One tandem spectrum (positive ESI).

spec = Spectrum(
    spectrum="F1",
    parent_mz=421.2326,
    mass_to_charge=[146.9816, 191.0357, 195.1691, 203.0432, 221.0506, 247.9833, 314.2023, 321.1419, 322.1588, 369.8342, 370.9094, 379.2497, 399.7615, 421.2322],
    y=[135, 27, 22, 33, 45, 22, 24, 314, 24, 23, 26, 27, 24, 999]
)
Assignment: Tentatively Tri(butoxyethyl)phosphate, CCCCOCCOP(=O)(OCCOCCCC)OCCOCCCC (C18H39O7P, [M+Na]+). Class: Organic phosphoric acids and derivatives. Confidence 0.56. Retention 526 s.
Ranked candidates for C18H39O7P [M+Na]+: 0.64 Tri(butoxyethyl)phosphate, CCCCOCCOP(=O)(OCCOCCCC)OCCOCCCC; 0.36 not listed
Assigned peaks: 421.2322 = precursor; 321.1419 = C12H27NaO6P+; 203.0432 = C6H13NaO4P+; 146.9816 = C2H5NaO4P+

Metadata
Organism: Mus musculus
Instrument: Bruker impact HD (Q-TOF)
Study design: Untargeted metabolomics of maternal and fetal samples from mice at embryonic day 15.5 in a maternal immune stimulation (MIA) pregnancy model.
Time: embryonic day 15.5
Study: Maternal and fetal metabolites during MIA (mosue) E15.5
